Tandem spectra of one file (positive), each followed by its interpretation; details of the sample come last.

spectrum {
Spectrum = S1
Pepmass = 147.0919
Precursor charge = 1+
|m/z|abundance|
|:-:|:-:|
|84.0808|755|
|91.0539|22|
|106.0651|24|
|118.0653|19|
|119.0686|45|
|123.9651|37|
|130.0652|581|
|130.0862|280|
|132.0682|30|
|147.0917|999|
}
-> Losses from the precursor: NH3 to 130.0652. Ion C9H11N2+, likely [M+H]+ of C9H10N2; structure open. Retention time: 2.2 min.

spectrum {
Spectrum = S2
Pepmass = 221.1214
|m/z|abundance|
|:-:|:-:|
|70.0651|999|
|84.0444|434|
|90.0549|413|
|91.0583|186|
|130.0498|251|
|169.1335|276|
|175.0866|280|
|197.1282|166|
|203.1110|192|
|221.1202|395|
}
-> Losses from the precursor: H2O to 203.1110. [M+H]+ of C9H17NO5, probably pantothenic acid, CC(C)(CO)C(O)C(=O)NCCC(=O)O. What was isolated is the M+1 isotope of that ion. Retention time: 2.2 min.

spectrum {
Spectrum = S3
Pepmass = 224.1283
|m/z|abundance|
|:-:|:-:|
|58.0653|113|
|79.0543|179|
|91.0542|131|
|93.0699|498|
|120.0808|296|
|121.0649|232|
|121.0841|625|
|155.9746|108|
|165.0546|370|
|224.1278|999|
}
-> Losses from the precursor: C3H9N to 165.0546. Best ion formula, uncertain: C12H18NO3+. Retention time: 2.3 min.

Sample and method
Organism or sample type: Pseudomonas aeruginosa
Acquired on: Q Exactive
Strain: isolate VVP3
Medium: Lysogeny Broth (LB)
Material: culture
Health: cystic fibrosis clinical isolate
Extract: ethyl acetate then methanol
Project: P aeruginosa specialized metabolome
Tags: cystic fibrosis, pseudomonas
Accession: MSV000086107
